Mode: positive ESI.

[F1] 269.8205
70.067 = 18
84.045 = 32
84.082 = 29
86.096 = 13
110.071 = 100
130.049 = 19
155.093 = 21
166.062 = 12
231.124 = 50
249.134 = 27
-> No annotation. Retention time: 32 s.

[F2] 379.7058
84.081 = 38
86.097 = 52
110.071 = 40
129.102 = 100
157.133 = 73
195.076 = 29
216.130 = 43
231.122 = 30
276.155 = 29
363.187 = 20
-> Low-mass fragments fit 86.097 C5H12N+, 84.081 C5H10N+. Commonly read as 86.097 (leucine or isoleucine immonium), 84.081 (lysine or pipecolate immonium), though other structures fit. Retention time: 34 s.

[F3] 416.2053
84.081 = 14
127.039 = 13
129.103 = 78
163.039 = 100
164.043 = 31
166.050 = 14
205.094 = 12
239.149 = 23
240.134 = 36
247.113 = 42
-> Low-mass fragments fit 84.081 C5H10N+. Retention time: 35 s.

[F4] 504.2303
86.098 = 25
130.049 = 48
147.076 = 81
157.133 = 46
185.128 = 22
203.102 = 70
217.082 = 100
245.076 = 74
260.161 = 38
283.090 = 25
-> C20H34N5O10+; most likely C20H33N5O10 as [M+H]+. No structure assigned. Confidence 0.88. Retention time: 38 s.
Annotated peaks: 260.161: C11H22N3O4+; 245.076: C9H13N2O6+; 217.082: C8H13N2O5+; 203.102: C8H15N2O4+; 185.128: C9H17N2O2+; 157.133: C8H17N2O+; 147.076: C5H11N2O3+; 130.049: C5H8NO3+; 86.098: C5H12N+

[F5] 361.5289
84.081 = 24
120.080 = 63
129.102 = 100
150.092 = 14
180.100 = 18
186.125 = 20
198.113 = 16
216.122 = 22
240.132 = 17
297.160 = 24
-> Low-mass fragments fit 84.081 C5H10N+. Commonly read as 84.081 (lysine or pipecolate immonium), though other structures fit. Retention time: 72 s.

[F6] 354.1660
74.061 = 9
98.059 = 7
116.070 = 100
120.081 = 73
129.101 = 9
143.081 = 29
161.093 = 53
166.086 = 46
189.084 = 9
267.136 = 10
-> [M+H]+ of C16H23N3O6; probably Ser-Thr-Phe, CC(O)C(NC(=O)C(N)CO)C(=O)NC(Cc1ccccc1)C(=O)O or a near isomer. Likely class: Polypeptides. Confidence 0.71. Retention time: 73 s.
Ranked candidates for C16H23N3O6 [M+H]+: Ser-Thr-Phe, CC(O)C(NC(=O)C(N)CO)C(=O)NC(Cc1ccccc1)C(=O)O 0.71; none of these 0.29
Annotated peaks: 166.086: C9H12NO2+; 161.093: C6H13N2O3+; 143.081: C6H11N2O2+; 129.101: C6H13N2O+; 120.081: C8H10N+; 116.070: C5H10NO2+; 98.059: C5H8NO+; 74.061: C3H8NO+

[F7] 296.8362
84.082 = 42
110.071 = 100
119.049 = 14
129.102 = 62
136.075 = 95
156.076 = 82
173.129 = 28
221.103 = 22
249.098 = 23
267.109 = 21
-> Low-mass fragments fit 84.082 C5H10N+. Commonly read as 84.082 (lysine or pipecolate immonium), though other structures fit. Retention time: 83 s.

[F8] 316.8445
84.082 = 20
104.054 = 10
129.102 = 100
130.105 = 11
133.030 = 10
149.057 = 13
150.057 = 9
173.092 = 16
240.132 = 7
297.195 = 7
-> Low-mass fragments fit 84.082 C5H10N+. Commonly read as 84.082 (lysine or pipecolate immonium), though other structures fit. Retention time: 83 s.

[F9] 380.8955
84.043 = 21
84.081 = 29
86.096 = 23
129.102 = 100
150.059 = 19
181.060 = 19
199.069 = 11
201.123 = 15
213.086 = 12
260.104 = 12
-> Low-mass fragments fit 86.096 C5H12N+, 84.081 C5H10N+. Commonly read as 86.096 (leucine or isoleucine immonium), 84.081 (lysine or pipecolate immonium), though other structures fit. Retention time: 111 s.

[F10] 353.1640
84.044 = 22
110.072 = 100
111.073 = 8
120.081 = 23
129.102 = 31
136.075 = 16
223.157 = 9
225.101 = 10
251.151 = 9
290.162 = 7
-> Tentative composition C15H26N2NaO6+. Another ion of the same compound would help confirm this. Confidence 0.60. Retention time: 114 s.
Annotated peaks: 290.162: C13H24NO6+ loss of C2H2NNa; 129.102: C6H13N2O+; 120.081: C8H10N+; 84.044: C4H6NO+

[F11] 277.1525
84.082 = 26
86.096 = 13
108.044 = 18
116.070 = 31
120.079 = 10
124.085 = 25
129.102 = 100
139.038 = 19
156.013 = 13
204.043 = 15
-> Low-mass fragments fit 116.070 C5H10NO2+, 86.096 C5H12N+, 84.082 C5H10N+. Commonly read as 84.082 (lysine or pipecolate immonium), though other structures fit. Formula candidates: C15H21N2O3+, score 0.11. Retention time: 177 s.

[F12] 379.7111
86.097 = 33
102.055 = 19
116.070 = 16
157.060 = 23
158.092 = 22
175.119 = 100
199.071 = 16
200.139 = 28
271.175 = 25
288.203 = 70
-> Low-mass fragments fit 116.070 C5H10NO2+, 102.055 C4H8NO2+, 86.097 C5H12N+. Commonly read as 86.097 (leucine or isoleucine immonium), though other structures fit. Retention time: 179 s.

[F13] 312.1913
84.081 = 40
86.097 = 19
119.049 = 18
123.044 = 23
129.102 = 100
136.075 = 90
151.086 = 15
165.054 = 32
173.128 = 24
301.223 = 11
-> Tentative composition C15H26N3O4+. Likely class: Carboxylic acids and derivatives. Confidence 0.65. Retention time: 179 s.
Ranked candidates for C15H22N2O4 [M+NH4]+: 2-(6-aminohexanoylamino)-3-(4-hydroxyphenyl)propanoic acid, NCCCCCC(=O)NC(Cc1ccc(O)cc1)C(=O)O 0.08; Ile-Tyr, CCC(C)C(N)C(=O)NC(Cc1ccc(O)cc1)C(=O)O 0.04; H-Leu-Tyr-OH, CC(C)CC(N)C(=O)NC(Cc1ccc(O)cc1)C(=O)O 0.04; none of these 0.84
Annotated peaks: 173.128: C8H17N2O2+; 165.054: C9H9O3+; 151.086: C8H11N2O+; 136.075: C8H10NO+; 129.102: C6H13N2O+; 123.044: C7H7O2+; 119.049: C8H7O+; 86.097: C5H12N+; 84.081: C5H10N+

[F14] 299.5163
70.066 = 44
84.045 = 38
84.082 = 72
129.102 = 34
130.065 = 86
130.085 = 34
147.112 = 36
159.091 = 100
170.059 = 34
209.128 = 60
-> Low-mass fragments fit 84.082 C5H10N+, 84.045 C4H6NO+, 70.066 C4H8N+. Commonly read as 84.082 (lysine or pipecolate immonium), 84.045 (glutamate or glutamine fragment), 70.066 (proline immonium), though other structures fit. Retention time: 181 s.

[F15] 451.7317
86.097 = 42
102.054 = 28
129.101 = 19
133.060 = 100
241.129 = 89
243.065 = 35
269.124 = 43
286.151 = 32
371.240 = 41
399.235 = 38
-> Low-mass fragments fit 102.054 C4H8NO2+, 86.097 C5H12N+. Commonly read as 86.097 (leucine or isoleucine immonium), though other structures fit. Retention time: 184 s.

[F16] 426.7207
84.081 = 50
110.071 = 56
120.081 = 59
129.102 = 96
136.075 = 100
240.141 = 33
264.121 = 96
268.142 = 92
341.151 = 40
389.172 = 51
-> Low-mass fragments fit 84.081 C5H10N+. Commonly read as 84.081 (lysine or pipecolate immonium), though other structures fit. Retention time: 185 s.

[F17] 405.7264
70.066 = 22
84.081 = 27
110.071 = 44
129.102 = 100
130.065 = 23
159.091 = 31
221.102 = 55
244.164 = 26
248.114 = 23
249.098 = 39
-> Low-mass fragments fit 84.081 C5H10N+, 70.066 C4H8N+. Commonly read as 84.081 (lysine or pipecolate immonium), 70.066 (proline immonium), though other structures fit. Retention time: 187 s.

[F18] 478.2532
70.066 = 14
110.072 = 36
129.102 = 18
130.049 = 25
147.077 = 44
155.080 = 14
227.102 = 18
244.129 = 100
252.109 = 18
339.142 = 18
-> Low-mass fragments fit 70.066 C4H8N+. Retention time: 188 s.

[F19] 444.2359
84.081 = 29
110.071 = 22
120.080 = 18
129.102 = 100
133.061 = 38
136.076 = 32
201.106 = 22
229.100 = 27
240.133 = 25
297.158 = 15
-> Low-mass fragments fit 84.081 C5H10N+. Commonly read as 84.081 (lysine or pipecolate immonium), though other structures fit. Retention time: 199 s.

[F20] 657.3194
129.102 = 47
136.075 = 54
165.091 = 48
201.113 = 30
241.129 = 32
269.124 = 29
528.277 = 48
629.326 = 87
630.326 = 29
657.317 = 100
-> Neutral losses: CO to 629.326, C5H7NO3 to 528.277. Retention time: 201 s.

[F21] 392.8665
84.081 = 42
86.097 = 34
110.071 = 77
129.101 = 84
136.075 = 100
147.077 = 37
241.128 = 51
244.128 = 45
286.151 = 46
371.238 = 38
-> Low-mass fragments fit 86.097 C5H12N+, 84.081 C5H10N+. Commonly read as 86.097 (leucine or isoleucine immonium), 84.081 (lysine or pipecolate immonium), though other structures fit. Retention time: 202 s.

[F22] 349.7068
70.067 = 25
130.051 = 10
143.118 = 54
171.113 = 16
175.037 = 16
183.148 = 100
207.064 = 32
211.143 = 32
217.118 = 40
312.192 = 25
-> Low-mass fragments fit 70.067 C4H8N+. Commonly read as 70.067 (proline immonium), though other structures fit. Retention time: 204 s.

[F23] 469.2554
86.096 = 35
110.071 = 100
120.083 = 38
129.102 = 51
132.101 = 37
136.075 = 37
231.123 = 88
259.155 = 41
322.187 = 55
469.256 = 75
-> Low-mass fragments fit 86.096 C5H12N+. Commonly read as 86.096 (leucine or isoleucine immonium), though other structures fit. Formula candidates: C23H37N2O8+, score 0.30. Retention time: 207 s.

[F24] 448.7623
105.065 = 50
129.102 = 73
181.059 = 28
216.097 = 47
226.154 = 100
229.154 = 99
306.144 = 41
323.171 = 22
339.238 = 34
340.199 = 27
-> Not annotated. Retention time: 219 s.

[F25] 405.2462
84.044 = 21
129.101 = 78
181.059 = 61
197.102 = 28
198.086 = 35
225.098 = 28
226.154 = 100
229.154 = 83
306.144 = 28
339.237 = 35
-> No confident match or formula. Retention time: 219 s.

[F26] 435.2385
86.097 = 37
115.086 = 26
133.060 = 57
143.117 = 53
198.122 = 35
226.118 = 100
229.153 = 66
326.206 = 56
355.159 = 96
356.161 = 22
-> Low-mass fragments fit 115.086 C5H11N2O+, 86.097 C5H12N+. Commonly read as 86.097 (leucine or isoleucine immonium), though other structures fit. Formula candidates: C25H31N4O3+, score 0.16. Retention time: 224 s.

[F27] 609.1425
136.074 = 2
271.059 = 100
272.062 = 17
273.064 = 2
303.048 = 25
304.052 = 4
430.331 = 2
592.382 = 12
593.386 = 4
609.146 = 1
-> C27H29O16+; most likely C27H28O16 as [M+H]+. No structure assigned. Likely class: Flavonoids. Confidence 0.86. Retention time: 225 s.
Annotated peaks: 609.146: C27H29O16+ (precursor); 303.048: C15H11O7+; 271.059: C15H11O5+

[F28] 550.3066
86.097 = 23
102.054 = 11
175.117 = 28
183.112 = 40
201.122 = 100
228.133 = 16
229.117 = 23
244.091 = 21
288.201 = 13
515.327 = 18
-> Low-mass fragments fit 102.054 C4H8NO2+, 86.097 C5H12N+. Commonly read as 86.097 (leucine or isoleucine immonium), though other structures fit. Retention time: 227 s.

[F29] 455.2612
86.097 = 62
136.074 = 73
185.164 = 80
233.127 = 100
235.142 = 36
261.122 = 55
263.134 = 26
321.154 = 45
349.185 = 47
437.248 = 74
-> Neutral losses: H2O to 437.248. Low-mass fragments fit 86.097 C5H12N+. Commonly read as 86.097 (leucine or isoleucine immonium), though other structures fit. Retention time: 227 s.

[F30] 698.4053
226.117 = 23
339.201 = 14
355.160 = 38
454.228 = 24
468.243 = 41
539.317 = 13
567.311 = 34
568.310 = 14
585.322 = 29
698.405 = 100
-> C32H56N7O10+; most likely C32H55N7O10 as [M+H]+. No structure assigned. Likely class: Carboxylic acids and derivatives. A better scan would help confirm this. Confidence 0.90. Retention time: 229 s.
Annotated peaks: 698.405: C32H56N7O10+ (precursor); 226.117: C10H16N3O3+

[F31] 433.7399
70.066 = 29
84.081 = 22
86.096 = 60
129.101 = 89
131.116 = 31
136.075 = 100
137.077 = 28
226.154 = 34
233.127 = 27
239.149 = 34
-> Low-mass fragments fit 86.096 C5H12N+, 84.081 C5H10N+, 70.066 C4H8N+. Commonly read as 86.096 (leucine or isoleucine immonium), 84.081 (lysine or pipecolate immonium), 70.066 (proline immonium), though other structures fit. Retention time: 233 s.

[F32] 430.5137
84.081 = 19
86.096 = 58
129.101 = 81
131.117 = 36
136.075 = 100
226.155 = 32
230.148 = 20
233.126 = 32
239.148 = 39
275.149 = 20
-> Low-mass fragments fit 86.096 C5H12N+, 84.081 C5H10N+. Commonly read as 86.096 (leucine or isoleucine immonium), 84.081 (lysine or pipecolate immonium), though other structures fit. Retention time: 234 s.

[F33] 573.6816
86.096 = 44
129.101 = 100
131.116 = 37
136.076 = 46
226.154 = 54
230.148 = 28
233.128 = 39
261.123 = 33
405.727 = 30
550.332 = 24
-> Low-mass fragments fit 86.096 C5H12N+. Commonly read as 86.096 (leucine or isoleucine immonium), though other structures fit. Retention time: 234 s.

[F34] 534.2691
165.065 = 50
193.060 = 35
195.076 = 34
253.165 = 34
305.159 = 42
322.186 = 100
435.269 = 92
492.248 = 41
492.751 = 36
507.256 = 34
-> Neutral losses: HCN to 507.256. Retention time: 240 s.

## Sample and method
Source given for the study: food metagenome
MS platform: maXis
Run details: material: Burrito_with_beans_meatless; extract: ethanol-water (19:1); setting: solid material, frozen; food category: food_source_complex; method: C18 reverse phase UHPLC, ESI positive, Bruker maXis impact HD
Title: GFOP - Food - Beverage - Data set 1
